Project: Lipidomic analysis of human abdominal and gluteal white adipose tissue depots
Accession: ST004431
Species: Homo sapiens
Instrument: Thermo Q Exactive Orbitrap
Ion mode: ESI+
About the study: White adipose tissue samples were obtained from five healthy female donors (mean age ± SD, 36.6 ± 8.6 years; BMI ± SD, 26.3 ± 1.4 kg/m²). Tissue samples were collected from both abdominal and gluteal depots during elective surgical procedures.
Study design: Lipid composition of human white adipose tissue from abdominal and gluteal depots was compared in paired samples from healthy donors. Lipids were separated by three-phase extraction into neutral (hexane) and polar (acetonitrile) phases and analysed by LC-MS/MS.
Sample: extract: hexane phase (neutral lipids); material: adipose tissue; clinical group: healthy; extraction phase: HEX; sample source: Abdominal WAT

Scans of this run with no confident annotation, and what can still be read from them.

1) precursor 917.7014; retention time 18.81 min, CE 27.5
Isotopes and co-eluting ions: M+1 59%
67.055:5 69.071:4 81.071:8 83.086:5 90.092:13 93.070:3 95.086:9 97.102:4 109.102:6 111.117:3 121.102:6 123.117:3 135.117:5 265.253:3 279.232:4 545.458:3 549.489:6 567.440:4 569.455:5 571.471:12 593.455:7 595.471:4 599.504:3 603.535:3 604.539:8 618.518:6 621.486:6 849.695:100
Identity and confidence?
Composition C57H98KO6+; not identified further. This ion alone may not settle the call.

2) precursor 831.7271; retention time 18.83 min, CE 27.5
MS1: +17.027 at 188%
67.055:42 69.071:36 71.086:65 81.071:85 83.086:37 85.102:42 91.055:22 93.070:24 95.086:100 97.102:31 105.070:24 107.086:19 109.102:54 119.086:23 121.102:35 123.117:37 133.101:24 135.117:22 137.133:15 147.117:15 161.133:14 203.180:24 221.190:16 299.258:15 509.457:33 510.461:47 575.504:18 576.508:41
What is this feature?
Tentative composition C52H96NO6+.

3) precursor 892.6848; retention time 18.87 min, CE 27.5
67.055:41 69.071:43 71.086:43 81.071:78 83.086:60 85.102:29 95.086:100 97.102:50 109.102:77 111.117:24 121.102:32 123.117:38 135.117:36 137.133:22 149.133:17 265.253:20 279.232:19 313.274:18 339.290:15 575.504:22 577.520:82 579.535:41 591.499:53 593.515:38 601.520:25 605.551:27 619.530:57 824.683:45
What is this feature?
Low-mass fragments fit 111.117 C8H15+, 109.102 C8H13+, 97.102 C7H13+, 95.086 C7H11+, 85.102 C6H13+, 83.086 C6H11+, 81.071 C6H9+, 71.086 C5H11+, 69.071 C5H9+, 67.055 C5H7+. The spectrum may be mixed.

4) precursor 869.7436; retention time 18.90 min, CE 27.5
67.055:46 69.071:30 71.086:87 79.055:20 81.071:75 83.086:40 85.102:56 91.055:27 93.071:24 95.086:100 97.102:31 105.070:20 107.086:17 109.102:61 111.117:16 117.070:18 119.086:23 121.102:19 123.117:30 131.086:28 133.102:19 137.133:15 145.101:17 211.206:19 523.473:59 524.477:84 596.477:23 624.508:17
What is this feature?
Tentative composition C55H98NO6+.

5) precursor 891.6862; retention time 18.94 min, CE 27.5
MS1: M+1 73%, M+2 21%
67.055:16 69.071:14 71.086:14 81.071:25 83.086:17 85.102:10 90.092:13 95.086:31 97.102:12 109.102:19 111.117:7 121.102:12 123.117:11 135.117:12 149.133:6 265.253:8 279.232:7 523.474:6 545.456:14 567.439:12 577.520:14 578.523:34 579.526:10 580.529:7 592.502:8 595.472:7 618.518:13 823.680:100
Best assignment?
Composition C55H96KO6+; not identified further. This ion alone may not settle the call. Confidence 0.97.
Peak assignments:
  618.518: C41H71KO+•
  595.472: C34H68KO5+
  578.523: C39H71K+•
  523.474: C33H63O4+
  265.253: C18H33O+
  111.117: C8H15+
  109.102: C8H13+
  97.102: C7H13+
  95.086: C7H11+
  85.102: C6H13+
  83.086: C6H11+
  81.071: C6H9+
  71.086: C5H11+
  69.071: C5H9+
  67.055: C5H7+

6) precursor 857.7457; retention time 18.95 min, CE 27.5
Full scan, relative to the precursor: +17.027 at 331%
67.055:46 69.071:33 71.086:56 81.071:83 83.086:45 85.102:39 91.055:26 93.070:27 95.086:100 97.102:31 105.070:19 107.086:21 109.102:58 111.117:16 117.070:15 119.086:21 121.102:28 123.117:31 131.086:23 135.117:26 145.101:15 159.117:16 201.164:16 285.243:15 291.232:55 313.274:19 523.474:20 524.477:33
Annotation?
Tentative composition C54H98NO6+.

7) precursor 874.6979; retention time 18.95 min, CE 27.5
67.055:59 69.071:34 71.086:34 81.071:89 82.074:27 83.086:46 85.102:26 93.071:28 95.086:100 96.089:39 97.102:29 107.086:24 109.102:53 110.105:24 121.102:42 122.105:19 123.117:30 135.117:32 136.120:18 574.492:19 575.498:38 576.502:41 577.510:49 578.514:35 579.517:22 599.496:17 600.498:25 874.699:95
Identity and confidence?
Low-mass fragments fit 109.102 C8H13+, 107.086 C8H11+, 97.102 C7H13+, 95.086 C7H11+, 93.071 C7H9+, 85.102 C6H13+, 83.086 C6H11+, 81.071 C6H9+, 71.086 C5H11+, 69.071 C5H9+, 67.055 C5H7+. The spectrum may be mixed.

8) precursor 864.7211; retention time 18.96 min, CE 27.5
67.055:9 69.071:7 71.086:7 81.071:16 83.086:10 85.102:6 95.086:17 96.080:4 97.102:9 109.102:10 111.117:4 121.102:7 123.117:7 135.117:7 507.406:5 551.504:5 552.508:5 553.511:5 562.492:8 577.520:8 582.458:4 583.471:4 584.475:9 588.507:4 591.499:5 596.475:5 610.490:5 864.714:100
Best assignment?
Low-mass fragments fit 111.117 C8H15+, 109.102 C8H13+, 97.102 C7H13+, 95.086 C7H11+, 85.102 C6H13+, 83.086 C6H11+, 81.071 C6H9+, 71.086 C5H11+, 69.071 C5H9+, 67.055 C5H7+.

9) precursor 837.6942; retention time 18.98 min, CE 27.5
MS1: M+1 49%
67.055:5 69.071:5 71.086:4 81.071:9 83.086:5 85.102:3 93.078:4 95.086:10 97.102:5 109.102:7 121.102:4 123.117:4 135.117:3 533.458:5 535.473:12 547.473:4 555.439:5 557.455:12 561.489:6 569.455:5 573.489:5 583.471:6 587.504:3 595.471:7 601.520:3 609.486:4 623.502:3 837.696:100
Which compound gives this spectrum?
Likely formula C52H94O6 ([M+Na]+, ion C52H94NaO6+). Likely class: Glycerolipids. Confidence 0.86.
Peak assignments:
  837.696: precursor
  623.502: C39H68NaO4+
  609.486: C38H66NaO4+
  601.520: C37H70NaO4+
  595.471: C37H64NaO4+
  583.471: C36H64NaO4+
  569.455: C35H62NaO4+
  557.455: C34H62NaO4+
  555.439: C34H60NaO4+
  109.102: C8H13+
  97.102: C7H13+
  95.086: C7H11+
  85.102: C6H13+
  83.086: C6H11+
  81.071: C6H9+
  71.086: C5H11+
  69.071: C5H9+
  67.055: C5H7+

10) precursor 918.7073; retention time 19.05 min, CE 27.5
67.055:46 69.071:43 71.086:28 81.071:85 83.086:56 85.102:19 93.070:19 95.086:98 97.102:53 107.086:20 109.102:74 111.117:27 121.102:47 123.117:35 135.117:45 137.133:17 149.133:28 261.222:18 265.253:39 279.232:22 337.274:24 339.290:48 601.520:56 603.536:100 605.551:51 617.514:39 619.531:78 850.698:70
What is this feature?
Low-mass fragments fit 111.117 C8H15+, 109.102 C8H13+, 107.086 C8H11+, 97.102 C7H13+, 95.086 C7H11+, 93.070 C7H9+, 85.102 C6H13+, 83.086 C6H11+, 81.071 C6H9+, 71.086 C5H11+, 69.071 C5H9+, 67.055 C5H7+. The spectrum may be mixed.

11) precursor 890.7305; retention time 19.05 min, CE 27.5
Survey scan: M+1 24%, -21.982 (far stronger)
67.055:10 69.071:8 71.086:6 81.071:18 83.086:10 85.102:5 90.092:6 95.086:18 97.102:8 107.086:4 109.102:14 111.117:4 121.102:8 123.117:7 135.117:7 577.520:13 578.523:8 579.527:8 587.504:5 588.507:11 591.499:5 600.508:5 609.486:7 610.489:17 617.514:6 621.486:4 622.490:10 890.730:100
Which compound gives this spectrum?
Low-mass fragments fit 111.117 C8H15+, 109.102 C8H13+, 107.086 C8H11+, 97.102 C7H13+, 95.086 C7H11+, 90.092 C4H12NO+, 85.102 C6H13+, 83.086 C6H11+, 81.071 C6H9+, 71.086 C5H11+, 69.071 C5H9+, 67.055 C5H7+.

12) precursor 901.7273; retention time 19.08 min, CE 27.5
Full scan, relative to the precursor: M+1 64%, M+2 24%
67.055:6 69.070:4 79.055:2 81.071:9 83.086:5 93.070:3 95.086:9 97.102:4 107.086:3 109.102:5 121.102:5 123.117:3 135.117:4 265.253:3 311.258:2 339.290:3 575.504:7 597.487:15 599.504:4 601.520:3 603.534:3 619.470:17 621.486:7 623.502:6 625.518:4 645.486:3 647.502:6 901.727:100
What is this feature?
Composition C57H98NaO6+; not identified further. Likely class: Glycerolipids. Confidence 0.92.
Peak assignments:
  901.727: precursor
  645.486: C41H66NaO4+
  625.518: C39H70NaO4+
  623.502: C39H68NaO4+
  621.486: C39H66NaO4+
  603.534: C37H72NaO4+
  599.504: C37H68NaO4+
  597.487: C37H66NaO4+
  339.290: C21H39O3+
  311.258: C17H36NaO3+
  265.253: C18H33O+
  109.102: C8H13+
  107.086: C8H11+
  97.102: C7H13+
  95.086: C7H11+
  93.070: C7H9+
  83.086: C6H11+
  81.071: C6H9+
  79.055: C6H7+
  69.070: C5H9+
  67.055: C5H7+

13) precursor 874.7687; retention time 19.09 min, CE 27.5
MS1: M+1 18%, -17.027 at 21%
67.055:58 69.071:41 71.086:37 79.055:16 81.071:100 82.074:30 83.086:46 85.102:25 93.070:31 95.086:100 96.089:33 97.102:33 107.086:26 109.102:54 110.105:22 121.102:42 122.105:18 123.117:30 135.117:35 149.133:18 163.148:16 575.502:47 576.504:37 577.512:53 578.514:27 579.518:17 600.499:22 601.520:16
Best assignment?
Low-mass fragments fit 163.148 C12H19+, 109.102 C8H13+, 107.086 C8H11+, 97.102 C7H13+, 95.086 C7H11+, 93.070 C7H9+, 85.102 C6H13+, 83.086 C6H11+, 81.071 C6H9+, 79.055 C6H7+, 71.086 C5H11+, 69.071 C5H9+, 67.055 C5H7+.

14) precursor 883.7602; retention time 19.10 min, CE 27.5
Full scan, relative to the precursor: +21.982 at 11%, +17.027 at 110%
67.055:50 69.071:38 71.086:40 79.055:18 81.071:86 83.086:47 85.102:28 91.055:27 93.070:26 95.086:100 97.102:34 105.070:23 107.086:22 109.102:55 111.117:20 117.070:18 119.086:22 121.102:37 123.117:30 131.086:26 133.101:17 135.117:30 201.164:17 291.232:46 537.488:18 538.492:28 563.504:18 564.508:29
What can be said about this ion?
Tentative composition C56H100NO6+.

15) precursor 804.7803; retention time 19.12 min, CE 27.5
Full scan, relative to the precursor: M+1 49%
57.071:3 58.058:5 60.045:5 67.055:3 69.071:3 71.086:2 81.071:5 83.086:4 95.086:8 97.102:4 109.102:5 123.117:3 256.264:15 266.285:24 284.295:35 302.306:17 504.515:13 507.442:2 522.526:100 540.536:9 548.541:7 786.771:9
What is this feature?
Tentative composition C52H102NO4+. This scan alone may not settle the call. Confidence 0.90.
Peak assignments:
  548.541: C36H70NO2+
  540.536: C34H70NO3+
  522.526: C34H68NO2+
  504.515: C34H66NO+
  284.295: C18H38NO+
  266.285: C18H36N+
  256.264: C16H34NO+
  109.102: C8H13+
  95.086: C7H11+
  81.071: C6H9+
  60.045: C2H6NO+
